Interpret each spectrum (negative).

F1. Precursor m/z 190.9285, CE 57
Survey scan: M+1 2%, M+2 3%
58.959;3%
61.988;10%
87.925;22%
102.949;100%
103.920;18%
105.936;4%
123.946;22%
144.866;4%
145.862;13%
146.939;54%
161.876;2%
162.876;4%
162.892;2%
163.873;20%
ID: Reads as inorganic or metal-containing ion. (p = 0.80). Observed at 6.1 min.

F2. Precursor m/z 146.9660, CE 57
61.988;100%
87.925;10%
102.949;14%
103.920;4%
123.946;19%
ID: Reads as inorganic or metal-containing ion. A better scan would help confirm this. (p = 0.78). Observed at 6.1 min.

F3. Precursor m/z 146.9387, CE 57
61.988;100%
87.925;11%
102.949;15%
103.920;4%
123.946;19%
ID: Reads as inorganic or metal-containing ion. (p = 0.80) The spectrum may be mixed. Observed at 6.1 min.

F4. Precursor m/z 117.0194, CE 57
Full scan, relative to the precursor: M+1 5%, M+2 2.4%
73.030;100% C3H5O2-
99.009;8% C4H3O3-
99.926;48%
100.926;4%
117.019;17% C4H5O4- (precursor)
ID: [M-H]- of C4H6O4, probably Succinic acid, O=C(O)CCC(=O)O. (p = 0.75). Observed at 6.1 min.
Ranked candidates for C4H6O4 [M-H]-: Succinic acid, O=C(O)CCC(=O)O: 75%; not listed: 25%

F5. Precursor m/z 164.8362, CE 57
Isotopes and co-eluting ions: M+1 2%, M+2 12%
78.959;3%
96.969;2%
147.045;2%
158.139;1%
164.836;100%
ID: Reads as inorganic or metal-containing ion. A better scan would help confirm this. (p = 0.78). Observed at 6.2 min.

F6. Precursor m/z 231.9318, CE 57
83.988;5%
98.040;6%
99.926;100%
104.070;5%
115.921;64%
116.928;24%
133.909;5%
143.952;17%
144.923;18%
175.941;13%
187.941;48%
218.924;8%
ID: Reads as inorganic or metal-containing ion. (p = 0.80). Observed at 6.2 min.

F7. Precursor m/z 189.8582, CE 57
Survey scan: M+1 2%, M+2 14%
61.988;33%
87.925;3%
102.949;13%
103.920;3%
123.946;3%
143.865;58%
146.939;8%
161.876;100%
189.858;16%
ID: Reads as inorganic or metal-containing ion. (p = 0.80). Observed at 6.2 min.

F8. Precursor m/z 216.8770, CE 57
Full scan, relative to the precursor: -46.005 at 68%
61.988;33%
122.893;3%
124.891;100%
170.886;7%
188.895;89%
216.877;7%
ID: Reads as inorganic or metal-containing ion. (p = 0.80). Observed at 6.2 min.

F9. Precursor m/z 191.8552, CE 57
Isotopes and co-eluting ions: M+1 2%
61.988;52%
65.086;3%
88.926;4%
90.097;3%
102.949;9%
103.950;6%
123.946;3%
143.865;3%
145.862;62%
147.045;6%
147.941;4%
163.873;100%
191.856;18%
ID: Reads as inorganic or metal-containing ion. (p = 0.80). Observed at 6.2 min.

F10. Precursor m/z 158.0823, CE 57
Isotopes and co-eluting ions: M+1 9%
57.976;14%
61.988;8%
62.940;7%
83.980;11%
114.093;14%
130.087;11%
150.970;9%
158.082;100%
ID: Tentative composition C7H12NO3-. Observed at 6.2 min.

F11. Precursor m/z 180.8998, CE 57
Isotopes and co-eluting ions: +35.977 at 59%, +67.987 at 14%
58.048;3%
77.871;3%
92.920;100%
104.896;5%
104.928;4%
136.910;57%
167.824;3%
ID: Reads as inorganic or metal-containing ion. (p = 0.80). Observed at 6.2 min.

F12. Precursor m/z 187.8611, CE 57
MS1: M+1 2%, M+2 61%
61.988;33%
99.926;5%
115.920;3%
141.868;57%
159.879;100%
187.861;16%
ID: Reads as inorganic or metal-containing ion. (p = 0.80). Observed at 6.2 min.

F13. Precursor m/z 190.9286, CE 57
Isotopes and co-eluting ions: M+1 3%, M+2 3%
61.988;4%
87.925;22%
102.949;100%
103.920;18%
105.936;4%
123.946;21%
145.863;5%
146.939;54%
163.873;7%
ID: Reads as inorganic or metal-containing ion. (p = 0.80). Observed at 6.2 min.

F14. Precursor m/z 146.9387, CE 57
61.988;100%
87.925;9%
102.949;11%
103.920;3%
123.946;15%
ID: Reads as inorganic or metal-containing ion. (p = 0.80) The spectrum may be mixed. Observed at 6.2 min.

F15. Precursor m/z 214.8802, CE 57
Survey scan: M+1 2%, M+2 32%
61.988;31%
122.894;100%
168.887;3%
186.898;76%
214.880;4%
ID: Reads as inorganic or metal-containing ion. (p = 0.80). Observed at 6.2 min.

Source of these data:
Study organism: Eggerthella lenta
Instrument: Thermo Q Exactive HF hybrid Orbitrap
Sample: arg group: R; time point: TP3; strain: c; material: Bacterial culture supernatant; sample: R_c_TP3i_1; time: 44
Study: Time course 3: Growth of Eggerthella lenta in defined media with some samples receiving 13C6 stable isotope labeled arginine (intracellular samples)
